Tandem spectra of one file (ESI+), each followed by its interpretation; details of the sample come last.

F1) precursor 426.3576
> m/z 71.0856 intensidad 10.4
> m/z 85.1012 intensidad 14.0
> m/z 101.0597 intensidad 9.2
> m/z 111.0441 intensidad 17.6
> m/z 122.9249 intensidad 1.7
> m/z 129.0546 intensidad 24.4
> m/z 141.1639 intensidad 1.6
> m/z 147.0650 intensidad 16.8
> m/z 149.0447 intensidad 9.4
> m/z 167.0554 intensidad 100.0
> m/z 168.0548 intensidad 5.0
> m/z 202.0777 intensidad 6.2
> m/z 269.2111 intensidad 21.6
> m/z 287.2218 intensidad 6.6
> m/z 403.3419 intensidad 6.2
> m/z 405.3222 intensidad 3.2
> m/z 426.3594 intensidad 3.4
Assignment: Reads as siloxane background ion. It comes off at 1.5 min. Energy setting: 25.

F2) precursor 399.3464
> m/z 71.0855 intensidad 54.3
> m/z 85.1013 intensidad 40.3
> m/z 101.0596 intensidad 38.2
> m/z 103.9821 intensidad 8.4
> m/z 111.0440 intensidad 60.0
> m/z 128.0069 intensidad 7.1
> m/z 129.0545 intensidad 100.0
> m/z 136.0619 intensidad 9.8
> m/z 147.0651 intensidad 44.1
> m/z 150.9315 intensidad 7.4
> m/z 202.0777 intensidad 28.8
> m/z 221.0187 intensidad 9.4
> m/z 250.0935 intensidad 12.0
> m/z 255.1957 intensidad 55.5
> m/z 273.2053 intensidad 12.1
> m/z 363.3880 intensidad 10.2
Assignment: C24H47O4+; most likely C24H46O4 as [M+H]+. No structure assigned. Class: Fatty Acyls. It comes off at 1.6 min. Energy setting: 25.
Ranked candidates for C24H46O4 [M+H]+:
21% bis(7-methyloctyl) hexanedioate, CC(C)CCCCCCOC(=O)CCCCC(=O)OCCCCCCC(C)C
5% bis(3,5,5-trimethylhexyl) hexanedioate, CC(CCOC(=O)CCCCC(=O)OCCC(C)CC(C)(C)C)CC(C)(C)C
74% none of these
Assigned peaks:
71.0855 = C5H11+
85.1013 = C6H13+
101.0596 = C5H9O2+
111.0440 = C6H7O2+
129.0545 = C6H9O3+
147.0651 = C6H11O4+
255.1957 = C15H27O3+ (loss of C9H20O)
273.2053 = C15H29O4+ (loss of C9H18)

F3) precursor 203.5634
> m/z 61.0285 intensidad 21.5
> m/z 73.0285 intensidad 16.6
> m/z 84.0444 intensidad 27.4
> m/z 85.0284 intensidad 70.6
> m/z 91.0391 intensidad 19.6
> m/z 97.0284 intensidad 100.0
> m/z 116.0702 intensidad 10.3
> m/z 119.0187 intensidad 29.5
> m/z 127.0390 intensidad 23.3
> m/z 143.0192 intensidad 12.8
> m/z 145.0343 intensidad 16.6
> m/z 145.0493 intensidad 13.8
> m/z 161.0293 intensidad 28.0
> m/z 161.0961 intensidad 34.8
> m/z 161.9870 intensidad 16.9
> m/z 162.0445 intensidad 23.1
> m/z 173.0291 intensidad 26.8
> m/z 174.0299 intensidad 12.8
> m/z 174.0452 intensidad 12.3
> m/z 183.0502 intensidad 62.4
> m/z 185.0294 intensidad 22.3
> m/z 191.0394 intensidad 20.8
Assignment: Not annotated. The spectrum may be mixed. It comes off at 1.6 min. Energy setting: 25.

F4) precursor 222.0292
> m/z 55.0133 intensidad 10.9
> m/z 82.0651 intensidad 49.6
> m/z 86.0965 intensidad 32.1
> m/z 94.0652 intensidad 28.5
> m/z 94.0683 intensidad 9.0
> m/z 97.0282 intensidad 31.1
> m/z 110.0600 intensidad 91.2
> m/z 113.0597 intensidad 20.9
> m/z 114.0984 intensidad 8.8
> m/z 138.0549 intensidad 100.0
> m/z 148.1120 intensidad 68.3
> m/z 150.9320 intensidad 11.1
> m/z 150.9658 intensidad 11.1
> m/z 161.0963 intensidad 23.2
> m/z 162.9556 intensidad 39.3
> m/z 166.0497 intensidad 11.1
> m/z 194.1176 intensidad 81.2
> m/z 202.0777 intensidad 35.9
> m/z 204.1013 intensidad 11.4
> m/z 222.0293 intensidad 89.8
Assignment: The ion is C5H14KNO4P+. Another ion of the same compound would help confirm this. Some main peaks are unassigned, so the spectrum may be mixed. It comes off at 1.7 min. Energy setting: 25.

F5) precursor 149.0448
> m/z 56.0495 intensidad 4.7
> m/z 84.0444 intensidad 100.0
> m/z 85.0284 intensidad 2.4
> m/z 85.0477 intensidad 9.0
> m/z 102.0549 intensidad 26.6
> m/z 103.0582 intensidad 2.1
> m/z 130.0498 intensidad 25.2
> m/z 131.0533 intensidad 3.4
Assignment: By mass alone: 84.0444 C4H6NO+. The spectrum may be mixed. It comes off at 1.7 min. Energy setting: 25.

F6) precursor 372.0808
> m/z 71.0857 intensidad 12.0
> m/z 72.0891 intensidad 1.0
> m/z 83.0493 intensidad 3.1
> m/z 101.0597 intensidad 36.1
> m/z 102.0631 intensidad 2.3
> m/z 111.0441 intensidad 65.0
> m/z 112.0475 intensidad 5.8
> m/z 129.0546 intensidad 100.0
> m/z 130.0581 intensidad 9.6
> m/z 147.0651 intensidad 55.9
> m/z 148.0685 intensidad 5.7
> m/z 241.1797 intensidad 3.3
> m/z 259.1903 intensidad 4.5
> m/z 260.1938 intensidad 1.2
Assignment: By mass alone: 129.0546 C6H9O3+, 111.0441 C6H7O2+, 101.0597 C5H9O2+, 71.0857 C5H11+. The spectrum may be mixed. It comes off at 2.1 min. Energy setting: 25.

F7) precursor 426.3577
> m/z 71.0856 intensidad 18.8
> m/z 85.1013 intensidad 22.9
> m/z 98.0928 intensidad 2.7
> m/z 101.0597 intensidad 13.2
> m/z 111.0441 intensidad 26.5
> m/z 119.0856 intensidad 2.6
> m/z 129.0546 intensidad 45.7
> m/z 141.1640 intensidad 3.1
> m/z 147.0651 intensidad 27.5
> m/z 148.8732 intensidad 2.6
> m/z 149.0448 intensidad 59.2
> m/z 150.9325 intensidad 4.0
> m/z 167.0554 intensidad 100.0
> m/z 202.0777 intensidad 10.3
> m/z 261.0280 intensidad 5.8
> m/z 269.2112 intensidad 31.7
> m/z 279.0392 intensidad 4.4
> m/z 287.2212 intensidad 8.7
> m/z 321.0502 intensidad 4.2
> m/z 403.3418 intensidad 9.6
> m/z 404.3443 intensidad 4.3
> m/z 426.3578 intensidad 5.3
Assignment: Reads as siloxane background ion. It comes off at 2.5 min. Energy setting: 25.

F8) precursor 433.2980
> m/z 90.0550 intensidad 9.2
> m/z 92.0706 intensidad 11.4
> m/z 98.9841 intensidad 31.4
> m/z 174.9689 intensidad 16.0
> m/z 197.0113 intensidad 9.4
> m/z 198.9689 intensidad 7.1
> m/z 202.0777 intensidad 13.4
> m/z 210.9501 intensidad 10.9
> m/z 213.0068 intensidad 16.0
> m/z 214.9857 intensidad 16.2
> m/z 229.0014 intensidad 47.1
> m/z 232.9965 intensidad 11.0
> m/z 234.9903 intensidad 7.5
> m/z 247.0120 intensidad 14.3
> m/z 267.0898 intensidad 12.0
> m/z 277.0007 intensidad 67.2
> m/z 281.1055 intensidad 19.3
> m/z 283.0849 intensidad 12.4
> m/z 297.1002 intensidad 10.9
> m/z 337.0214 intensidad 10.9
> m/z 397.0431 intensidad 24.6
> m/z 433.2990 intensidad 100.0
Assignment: By mass alone: 92.0706 C3H10NO2+, 90.0550 C3H8NO2+. The spectrum may be mixed. It comes off at 2.6 min. Energy setting: 25.

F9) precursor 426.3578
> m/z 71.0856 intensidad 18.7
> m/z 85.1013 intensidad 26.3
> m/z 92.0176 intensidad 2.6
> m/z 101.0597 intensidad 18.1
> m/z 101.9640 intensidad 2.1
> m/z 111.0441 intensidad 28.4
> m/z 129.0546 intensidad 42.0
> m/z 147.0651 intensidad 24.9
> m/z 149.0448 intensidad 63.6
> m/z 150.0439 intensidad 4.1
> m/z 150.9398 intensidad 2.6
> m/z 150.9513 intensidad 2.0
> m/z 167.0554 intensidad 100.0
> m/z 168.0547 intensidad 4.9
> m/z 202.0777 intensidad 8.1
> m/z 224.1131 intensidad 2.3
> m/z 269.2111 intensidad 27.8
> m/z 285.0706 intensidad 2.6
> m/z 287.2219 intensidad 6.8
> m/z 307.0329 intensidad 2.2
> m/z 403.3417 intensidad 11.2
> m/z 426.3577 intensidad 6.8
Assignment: Reads as siloxane background ion. It comes off at 3.0 min. Energy setting: 25.

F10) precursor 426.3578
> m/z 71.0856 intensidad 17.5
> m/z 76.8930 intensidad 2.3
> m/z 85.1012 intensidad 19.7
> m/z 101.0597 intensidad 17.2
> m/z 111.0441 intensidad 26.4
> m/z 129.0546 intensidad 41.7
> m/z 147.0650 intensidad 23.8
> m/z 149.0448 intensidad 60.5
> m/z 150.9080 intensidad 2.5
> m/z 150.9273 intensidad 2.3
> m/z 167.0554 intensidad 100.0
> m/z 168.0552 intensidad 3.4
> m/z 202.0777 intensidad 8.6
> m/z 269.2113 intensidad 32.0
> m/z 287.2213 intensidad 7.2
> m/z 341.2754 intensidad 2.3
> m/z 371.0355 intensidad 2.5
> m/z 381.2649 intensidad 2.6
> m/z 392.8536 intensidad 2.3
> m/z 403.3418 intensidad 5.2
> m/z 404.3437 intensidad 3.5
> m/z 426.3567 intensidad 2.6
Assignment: Reads as siloxane background ion. It comes off at 4.8 min. Energy setting: 25.

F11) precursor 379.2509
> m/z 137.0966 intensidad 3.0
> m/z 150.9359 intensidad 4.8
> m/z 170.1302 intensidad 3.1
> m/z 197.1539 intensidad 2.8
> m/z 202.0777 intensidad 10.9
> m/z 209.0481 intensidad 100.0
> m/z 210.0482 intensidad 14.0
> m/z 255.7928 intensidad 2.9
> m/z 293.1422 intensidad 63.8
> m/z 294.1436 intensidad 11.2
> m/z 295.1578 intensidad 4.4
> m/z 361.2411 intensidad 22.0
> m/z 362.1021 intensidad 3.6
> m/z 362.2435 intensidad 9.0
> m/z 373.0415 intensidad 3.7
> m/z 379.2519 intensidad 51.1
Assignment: Losses from the precursor: H2O to 361.2411. Tentative formulas, best first: C19H39O5S+ 0.83; C22H36ClN2O+ 0.09. Top candidate: [M+H]+ of C19H38O5S. If C19H39O5S+: assigned ions: 361.2411 C19H37O4S+, 295.1578 C13H27O5S+, 293.1422 C13H25O5S+, 209.0481 C7H13O5S+. It comes off at 4.9 min. Energy setting: 25.

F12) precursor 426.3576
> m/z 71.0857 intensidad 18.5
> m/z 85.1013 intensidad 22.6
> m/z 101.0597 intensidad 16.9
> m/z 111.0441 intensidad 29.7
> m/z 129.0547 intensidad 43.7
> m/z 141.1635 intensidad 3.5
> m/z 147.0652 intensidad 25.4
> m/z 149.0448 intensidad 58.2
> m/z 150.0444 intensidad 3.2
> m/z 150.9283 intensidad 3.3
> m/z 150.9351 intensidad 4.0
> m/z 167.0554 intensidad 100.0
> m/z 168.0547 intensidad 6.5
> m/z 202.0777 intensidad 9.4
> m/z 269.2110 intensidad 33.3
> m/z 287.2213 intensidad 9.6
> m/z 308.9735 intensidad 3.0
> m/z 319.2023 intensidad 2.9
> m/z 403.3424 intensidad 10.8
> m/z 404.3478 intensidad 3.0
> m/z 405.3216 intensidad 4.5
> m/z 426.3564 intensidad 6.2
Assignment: Reads as siloxane background ion. It comes off at 6.0 min. Energy setting: 25.

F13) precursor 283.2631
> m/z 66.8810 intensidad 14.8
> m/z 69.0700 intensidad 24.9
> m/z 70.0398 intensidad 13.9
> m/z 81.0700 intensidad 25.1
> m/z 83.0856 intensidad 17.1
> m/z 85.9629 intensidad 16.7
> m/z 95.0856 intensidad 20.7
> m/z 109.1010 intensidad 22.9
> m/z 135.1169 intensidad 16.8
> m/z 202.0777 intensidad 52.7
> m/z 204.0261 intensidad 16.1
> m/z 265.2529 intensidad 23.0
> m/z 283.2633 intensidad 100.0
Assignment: The ion is C18H35O2+. It comes off at 6.9 min. Energy setting: 25.
Assigned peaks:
69.0700 = C5H9+
81.0700 = C6H9+
83.0856 = C6H11+
95.0856 = C7H11+ (loss of C11H24O2)
109.1010 = C8H13+ (loss of C10H22O2)
135.1169 = C10H15+ (loss of C8H20O2)
265.2529 = C18H33O+ (loss of H2O)
283.2633 = C18H35O2+ (precursor)

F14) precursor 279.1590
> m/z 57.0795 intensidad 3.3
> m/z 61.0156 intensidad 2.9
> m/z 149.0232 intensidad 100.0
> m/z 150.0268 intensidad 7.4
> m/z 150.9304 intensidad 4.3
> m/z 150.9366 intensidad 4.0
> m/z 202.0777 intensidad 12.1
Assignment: C16H23O4+; most likely C16H22O4 as [M+H]+. No structure assigned. Class: Benzene and substituted derivatives. It comes off at 7.0 min. Energy setting: 25.
Ranked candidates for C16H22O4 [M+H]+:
30% Dibutyl phthalate, CCCCOC(=O)c1ccccc1C(=O)OCCCC
5% Diisobutyl phthalate, CC(C)COC(=O)c1ccccc1C(=O)OCC(C)C
65% none of these
Assigned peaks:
149.0232 = C8H5O3+ (loss of C8H18O)

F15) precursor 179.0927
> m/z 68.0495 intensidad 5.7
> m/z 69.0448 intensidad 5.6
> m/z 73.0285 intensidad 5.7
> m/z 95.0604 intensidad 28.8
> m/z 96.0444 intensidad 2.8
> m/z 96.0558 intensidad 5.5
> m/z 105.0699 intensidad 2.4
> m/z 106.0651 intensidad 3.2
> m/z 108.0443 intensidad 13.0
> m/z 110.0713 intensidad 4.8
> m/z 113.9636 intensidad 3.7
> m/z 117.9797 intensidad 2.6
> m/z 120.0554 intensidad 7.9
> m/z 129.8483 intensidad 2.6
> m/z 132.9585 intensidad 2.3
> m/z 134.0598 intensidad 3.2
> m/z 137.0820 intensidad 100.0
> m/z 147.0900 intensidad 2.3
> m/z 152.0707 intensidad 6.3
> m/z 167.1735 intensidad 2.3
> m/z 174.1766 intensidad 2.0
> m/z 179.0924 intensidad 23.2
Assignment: C8H11N4O+; most likely C8H10N4O as [M+H]+. No structure assigned. It comes off at 8.4 min. Energy setting: 25.
Assigned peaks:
68.0495 = C4H6N+ (loss of C4H5N3O)
69.0448 = C3H5N2+ (loss of C5H6N2O)
95.0604 = C5H7N2+ (loss of C3H4N2O)
96.0558 = C4H6N3+ (loss of C4H5NO)
108.0443 = C6H6NO+ (loss of C2H5N3)
110.0713 = C5H8N3+ (loss of C3H3NO)
120.0554 = C6H6N3+ (loss of C2H5NO)
137.0820 = C6H9N4+ (loss of C2H2O)
179.0924 = C8H11N4O+ (precursor)

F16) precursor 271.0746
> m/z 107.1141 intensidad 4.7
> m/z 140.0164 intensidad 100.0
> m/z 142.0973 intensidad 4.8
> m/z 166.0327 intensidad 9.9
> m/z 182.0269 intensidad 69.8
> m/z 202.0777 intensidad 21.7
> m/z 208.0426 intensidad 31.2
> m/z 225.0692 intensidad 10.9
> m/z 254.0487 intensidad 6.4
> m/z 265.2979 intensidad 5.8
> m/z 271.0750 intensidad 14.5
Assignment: [M+H]+ of C11H14N2O4S, probably 3-(Cystein-S-yl)paracetamol, CC(=O)Nc1ccc(O)c(SCC(N)C(=O)O)c1. Class: Carboxylic acids and derivatives. It comes off at 8.5 min. Energy setting: 25.
Ranked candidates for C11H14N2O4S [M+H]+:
73% 3-(Cystein-S-yl)paracetamol, CC(=O)Nc1ccc(O)c(SCC(N)C(=O)O)c1
4% CC(=O)Nc1ccc(O)cc1SCC(N)C(=O)O
23% none of these
Assigned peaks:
140.0164 = C6H6NOS+ (loss of C5H9NO3)
166.0327 = C8H8NOS+ (loss of C3H7NO3)
182.0269 = C8H8NO2S+ (*Sc1cc(NC(C)=O)ccc1O)
208.0426 = C10H10NO2S+ (loss of CH5NO2)
225.0692 = C10H13N2O2S+ (loss of CH2O2)
254.0487 = C11H12NO4S+ (loss of NH3)
271.0750 = C11H15N2O4S+ (precursor)

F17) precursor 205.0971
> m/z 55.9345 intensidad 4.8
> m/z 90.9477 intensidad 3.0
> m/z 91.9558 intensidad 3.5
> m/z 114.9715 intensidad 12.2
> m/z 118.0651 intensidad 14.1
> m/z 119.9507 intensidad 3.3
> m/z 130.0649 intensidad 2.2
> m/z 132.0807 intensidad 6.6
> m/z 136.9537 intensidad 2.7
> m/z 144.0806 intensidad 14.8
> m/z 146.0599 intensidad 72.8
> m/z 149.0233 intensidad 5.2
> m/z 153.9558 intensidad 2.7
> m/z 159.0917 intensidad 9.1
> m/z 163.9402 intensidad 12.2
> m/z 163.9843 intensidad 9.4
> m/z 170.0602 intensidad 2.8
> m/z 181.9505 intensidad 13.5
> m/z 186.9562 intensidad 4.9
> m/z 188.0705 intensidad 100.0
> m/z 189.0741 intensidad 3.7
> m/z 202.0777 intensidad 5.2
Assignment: [M+H]+ of C11H12N2O2, probably Tryptophan, NC(Cc1c[nH]c2ccccc12)C(=O)O. Class: Indoles and derivatives. It comes off at 9.6 min. Energy setting: 25.
Ranked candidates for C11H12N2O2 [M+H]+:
81% Tryptophan, NC(Cc1c[nH]c2ccccc12)C(=O)O
19% none of these
Assigned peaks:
118.0651 = C8H8N+ (*c1c[nH]c2ccccc12)
132.0807 = C9H10N+ (*Cc1c[nH]c2ccccc12)
144.0806 = C10H10N+ (loss of CH3NO2)
146.0599 = C9H8NO+ (loss of C2H5NO)
159.0917 = C10H11N2+ tryptophan immonium
188.0705 = C11H10NO2+ (loss of NH3)

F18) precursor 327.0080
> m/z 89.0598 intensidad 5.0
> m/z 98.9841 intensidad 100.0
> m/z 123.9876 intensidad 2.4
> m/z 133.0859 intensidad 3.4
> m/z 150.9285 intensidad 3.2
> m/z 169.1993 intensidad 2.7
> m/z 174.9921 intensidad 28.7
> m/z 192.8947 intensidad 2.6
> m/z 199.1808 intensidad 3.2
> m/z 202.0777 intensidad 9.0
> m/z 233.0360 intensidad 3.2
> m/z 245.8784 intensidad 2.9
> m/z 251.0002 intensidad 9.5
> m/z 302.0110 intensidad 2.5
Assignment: Best ion formula, uncertain: C9H19Cl3O4P+. It comes off at 12.8 min. Energy setting: 25.
Ranked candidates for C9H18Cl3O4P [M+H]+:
19% Tris(2-chloropropyl) phosphate, CC(Cl)COP(=O)(OCC(C)Cl)OCC(C)Cl
17% Tris(1-chloro-2-propyl)phosphate, CC(CCl)OP(=O)(OC(C)CCl)OC(C)CCl
6% bis(1-chloropropan-2-yl) 2-chloropropyl phosphate, CC(Cl)COP(=O)(OC(C)CCl)OC(C)CCl
4% 1-chloropropan-2-yl bis(2-chloropropyl) phosphate, CC(Cl)COP(=O)(OCC(C)Cl)OC(C)CCl
4% Tris(3-chloropropyl) phosphate, O=P(OCCCCl)(OCCCCl)OCCCCl
50% none of these

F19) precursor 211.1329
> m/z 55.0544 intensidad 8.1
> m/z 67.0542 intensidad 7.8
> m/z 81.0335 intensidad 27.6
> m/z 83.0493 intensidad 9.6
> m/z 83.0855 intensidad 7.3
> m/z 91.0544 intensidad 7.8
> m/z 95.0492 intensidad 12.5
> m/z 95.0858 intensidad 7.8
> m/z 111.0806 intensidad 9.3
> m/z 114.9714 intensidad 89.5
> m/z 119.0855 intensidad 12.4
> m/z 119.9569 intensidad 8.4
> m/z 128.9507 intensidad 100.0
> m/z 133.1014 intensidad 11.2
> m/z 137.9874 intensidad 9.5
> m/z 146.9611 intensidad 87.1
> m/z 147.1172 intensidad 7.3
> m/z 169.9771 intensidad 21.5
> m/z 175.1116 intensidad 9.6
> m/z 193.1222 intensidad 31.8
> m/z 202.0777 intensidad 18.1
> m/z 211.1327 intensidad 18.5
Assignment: Best ion formula, uncertain: C12H19O3+. Some main peaks are unassigned, so the spectrum may be mixed. It comes off at 14.2 min. Energy setting: 25.

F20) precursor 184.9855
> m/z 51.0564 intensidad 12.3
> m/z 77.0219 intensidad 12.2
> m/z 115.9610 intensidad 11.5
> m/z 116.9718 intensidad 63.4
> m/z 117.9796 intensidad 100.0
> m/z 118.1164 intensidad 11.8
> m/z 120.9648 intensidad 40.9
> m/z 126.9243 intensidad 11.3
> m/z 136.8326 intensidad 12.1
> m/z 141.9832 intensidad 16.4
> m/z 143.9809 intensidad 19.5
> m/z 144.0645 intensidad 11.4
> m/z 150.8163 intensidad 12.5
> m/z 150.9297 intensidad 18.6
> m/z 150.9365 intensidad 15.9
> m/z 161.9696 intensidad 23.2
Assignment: Reads as inorganic or metal-containing ion. It comes off at 15.6 min. Energy setting: 25.

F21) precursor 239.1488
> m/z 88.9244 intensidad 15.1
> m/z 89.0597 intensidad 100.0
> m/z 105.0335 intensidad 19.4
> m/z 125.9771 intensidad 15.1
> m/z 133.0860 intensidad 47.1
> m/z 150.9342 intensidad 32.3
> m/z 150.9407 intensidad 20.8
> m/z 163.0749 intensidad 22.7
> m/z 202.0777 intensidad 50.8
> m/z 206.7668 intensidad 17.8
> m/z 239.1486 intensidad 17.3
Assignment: [M+H]+ of C10H22O6; best candidate, uncertain: pentaethylene glycol, OCCOCCOCCOCCOCCO. It comes off at 15.6 min. Energy setting: 25.

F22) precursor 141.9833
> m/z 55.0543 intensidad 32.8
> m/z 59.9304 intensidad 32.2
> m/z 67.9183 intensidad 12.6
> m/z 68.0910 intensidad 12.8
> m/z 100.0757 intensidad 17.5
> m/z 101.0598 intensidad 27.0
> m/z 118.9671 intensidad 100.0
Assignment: Not annotated. The spectrum may be mixed. It comes off at 15.7 min. Energy setting: 25.

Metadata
Sample origin: Homo sapiens
MS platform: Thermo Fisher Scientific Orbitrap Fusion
Sample: material: breast milk; clinical group: maternal vitamin D deficient (25-D <20 ng/mL); extract: methanol; chromatography: Reversed phase; Phenomenex Luna C18 (100 mm x 1 mm, 3-micron, 100 angstrom Pore); sample source: Maternal Breast Milk MS Ionization; vitamin d status: Low
Title: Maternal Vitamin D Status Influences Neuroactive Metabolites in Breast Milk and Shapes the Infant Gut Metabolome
